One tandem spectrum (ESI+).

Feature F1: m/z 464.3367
  81.0695;396 = C6H9+
  89.0597;436
  95.0854;595 = C7H11+
  107.0854;415 = C8H11+
  109.1010;530 = C8H13+
  121.1010;469 = C9H13+
  123.1165;343 = C9H15+
  133.0854;790
  135.1165;1000 = C10H15+
  239.1485;928
  241.1434;454
  432.2253;383
  446.2371;520
  446.2764;511
Result: Ion formula probably C27H46NO5+. (p = 0.80). RT = 8.7 min

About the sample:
Source given for the study: environmental samples
Acquired on: LTQ Orbitrap Elite
Sample metadata: latitude and longitude as deposited: 32.55 N, 117.08 W; method: LC-MS/MS positive mode, LTQ Orbitrap Elite; material: seawater or river water; setting: river water (Tijuana River); extract: PPL solid-phase extraction; site: Tijuana River
Data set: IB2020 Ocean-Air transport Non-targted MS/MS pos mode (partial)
